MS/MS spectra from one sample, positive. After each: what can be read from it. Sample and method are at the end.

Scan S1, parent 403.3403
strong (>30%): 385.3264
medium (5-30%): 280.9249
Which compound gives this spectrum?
The ion is C23H47O5+. This scan alone may not settle the call. Observed at 3.5 min.

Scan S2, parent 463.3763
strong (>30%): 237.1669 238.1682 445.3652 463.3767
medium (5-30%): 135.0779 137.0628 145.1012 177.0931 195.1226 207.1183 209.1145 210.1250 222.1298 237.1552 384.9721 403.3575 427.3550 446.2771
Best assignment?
Best ion formula, uncertain: C29H51O4+. Observed at 3.5 min.

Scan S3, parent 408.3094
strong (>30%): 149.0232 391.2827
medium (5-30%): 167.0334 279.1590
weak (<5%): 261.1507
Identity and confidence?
C24H42NO4+; most likely C24H38O4 as [M+NH4]+. No structure assigned. Class: Benzene and substituted derivatives. Observed at 3.6 min.
Candidates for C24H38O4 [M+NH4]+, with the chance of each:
- Bis(2-ethylhexyl) terephthalate, CCCCC(CC)COC(=O)c1ccc(C(=O)OCC(CC)CCCC)cc1 (0.30)
- bis(2-ethylhexyl) benzene-1,3-dicarboxylate, CCCCC(CC)COC(=O)c1cccc(C(=O)OCC(CC)CCCC)c1 (0.09)
- dioctyl benzene-1,4-dicarboxylate, CCCCCCCCOC(=O)c1ccc(C(=O)OCCCCCCCC)cc1 (0.06)
- bis(6-methylheptyl) benzene-1,3-dicarboxylate, CC(C)CCCCCOC(=O)c1cccc(C(=O)OCCCCCC(C)C)c1 (0.04)
- dioctyl benzene-1,3-dicarboxylate, CCCCCCCCOC(=O)c1cccc(C(=O)OCCCCCCCC)c1 (0.04)
- something else (0.47)
Annotated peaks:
- m/z 149.0232 C8H5O3+
- m/z 167.0334 C8H7O4+
- m/z 279.1590 C16H23O4+
- m/z 391.2827 C24H39O4+

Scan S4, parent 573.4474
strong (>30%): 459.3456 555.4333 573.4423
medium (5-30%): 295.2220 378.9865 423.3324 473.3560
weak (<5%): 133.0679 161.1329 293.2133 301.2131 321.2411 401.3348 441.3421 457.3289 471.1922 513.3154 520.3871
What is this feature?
Fragments with one fitting formula: 161.1329 C12H17+. Ranked ion formulas (unconfirmed): C31H61N2O7+ (score 0.14, explains 74%). Observed at 3.5 min.

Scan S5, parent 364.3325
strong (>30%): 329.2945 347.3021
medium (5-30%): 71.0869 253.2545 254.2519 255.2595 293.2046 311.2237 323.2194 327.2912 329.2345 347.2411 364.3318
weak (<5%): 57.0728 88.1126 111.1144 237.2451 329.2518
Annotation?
Best ion formula, uncertain: C20H47NO2P+. Another ion of the same compound would help confirm this. Observed at 3.3 min.

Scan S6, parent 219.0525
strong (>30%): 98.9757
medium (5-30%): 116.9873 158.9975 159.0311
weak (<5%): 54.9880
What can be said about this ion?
Reads as metal adduct ion. Observed at 3.4 min.

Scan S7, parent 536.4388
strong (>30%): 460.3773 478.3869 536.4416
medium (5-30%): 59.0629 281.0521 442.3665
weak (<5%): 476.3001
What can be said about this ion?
Ranked ion formulas (unconfirmed): C31H58N3O4+ (score 0.16, explains 67%). Observed at 3.4 min.

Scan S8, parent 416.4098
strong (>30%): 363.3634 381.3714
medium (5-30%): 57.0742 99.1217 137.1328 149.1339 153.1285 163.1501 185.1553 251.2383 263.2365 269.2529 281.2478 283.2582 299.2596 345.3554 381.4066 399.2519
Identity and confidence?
Best ion formula, uncertain: C25H54NO3+. This scan alone may not settle the call. Observed at 3.3 min.
Candidates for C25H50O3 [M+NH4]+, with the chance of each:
- 2-hydroxypropyl docosanoate, CCCCCCCCCCCCCCCCCCCCCC(=O)OCC(C)O (0.09)
- Methyl (2R)-2-hydroxytetracosanoate, CCCCCCCCCCCCCCCCCCCCCCC(O)C(=O)OC (0.08)
- 13-hydroxypentacosanoic acid, CCCCCCCCCCCCC(O)CCCCCCCCCCCC(=O)O (in silico) (0.03)
- something else (0.80)
Annotated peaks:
- m/z 137.1328 C10H17+
- m/z 153.1285 C10H17O+
- m/z 363.3634 C25H47O+
- m/z 381.3714 C25H49O2+

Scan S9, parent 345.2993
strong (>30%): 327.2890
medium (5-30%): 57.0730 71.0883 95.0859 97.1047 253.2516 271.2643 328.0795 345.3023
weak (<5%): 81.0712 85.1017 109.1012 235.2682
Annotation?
A weak lead: MG 17:0, C20H40O4, [M+H]+. Observed at 3.3 min.
Annotated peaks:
- m/z 85.1017 C6H13+
- m/z 95.0859 C7H11+
- m/z 253.2516 C17H33O+
- m/z 271.2643 C17H35O2+
- m/z 327.2890 C20H39O3+
- m/z 345.3023 precursor

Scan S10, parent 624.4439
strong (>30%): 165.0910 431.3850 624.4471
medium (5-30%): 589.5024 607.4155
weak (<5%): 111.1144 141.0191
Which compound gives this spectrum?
Best ion formula, uncertain: C35H62NO8+. This scan alone may not settle the call. Observed at 3.3 min.

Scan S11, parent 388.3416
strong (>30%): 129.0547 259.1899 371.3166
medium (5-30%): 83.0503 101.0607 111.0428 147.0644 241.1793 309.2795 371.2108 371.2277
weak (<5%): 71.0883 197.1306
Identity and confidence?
Likely Di(2-ethylhexyl) adipate, CCCCC(CC)COC(=O)CCCCC(=O)OCC(CC)CCCC or a close isomer (C22H42O4, [M+NH4]+). Class: Fatty Acyls. Observed at 3.5 min.
Candidates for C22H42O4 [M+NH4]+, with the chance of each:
- Di(2-ethylhexyl) adipate, CCCCC(CC)COC(=O)CCCCC(=O)OCC(CC)CCCC (0.41)
- Dioctyl adipate, CCCCCCCCOC(=O)CCCCC(=O)OCCCCCCCC (0.07)
- something else (0.52)
Annotated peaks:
- m/z 101.0607 C5H9O2+
- m/z 129.0547 C6H9O3+
- m/z 147.0644 C6H11O4+
- m/z 259.1899 C14H27O4+
- m/z 309.2795 C20H37O2+
- m/z 371.3166 C22H43O4+

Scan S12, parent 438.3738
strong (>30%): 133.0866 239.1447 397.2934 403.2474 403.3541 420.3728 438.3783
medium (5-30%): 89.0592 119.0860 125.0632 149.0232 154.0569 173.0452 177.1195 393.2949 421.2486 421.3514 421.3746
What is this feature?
Best ion formula, uncertain: C23H52NO6+. This scan alone may not settle the call. Observed at 3.5 min.

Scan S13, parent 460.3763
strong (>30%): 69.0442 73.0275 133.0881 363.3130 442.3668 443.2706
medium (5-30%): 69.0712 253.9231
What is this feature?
Best ion formula, uncertain: C29H50NO3+. Observed at 3.5 min.
Candidates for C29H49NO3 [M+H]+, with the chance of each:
- CN(C)C(=O)CCCCCCCC1CC2CC(=O)CCC2(C)C2CCC3(C)C(O)CCC3C12 (0.11)
- CCNC(=O)CCCCCCCC1CC2CC(=O)CCC2(C)C2CCC3(C)C(O)CCC3C12 (0.03)
- something else (0.86)
Annotated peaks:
- m/z 73.0275 C3H5O2+
- m/z 363.3130 C23H41NO2+•
- m/z 442.3668 C29H48NO2+

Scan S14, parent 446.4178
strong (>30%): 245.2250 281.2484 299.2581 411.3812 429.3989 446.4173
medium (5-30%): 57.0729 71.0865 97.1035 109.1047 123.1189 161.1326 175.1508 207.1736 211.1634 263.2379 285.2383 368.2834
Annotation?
C26H56NO4+; most likely C26H52O4 as [M+NH4]+. No structure assigned. Observed at 3.2 min.

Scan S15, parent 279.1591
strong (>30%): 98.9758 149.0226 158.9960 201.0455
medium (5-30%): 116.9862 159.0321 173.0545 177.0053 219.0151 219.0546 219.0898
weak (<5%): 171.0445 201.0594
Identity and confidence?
Likely calcium adduct ion: CaC10H27N2O4+. Observed at 3.5 min.

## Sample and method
Sample origin: Homo sapiens
Material: plasma
Clinical group: control
Title: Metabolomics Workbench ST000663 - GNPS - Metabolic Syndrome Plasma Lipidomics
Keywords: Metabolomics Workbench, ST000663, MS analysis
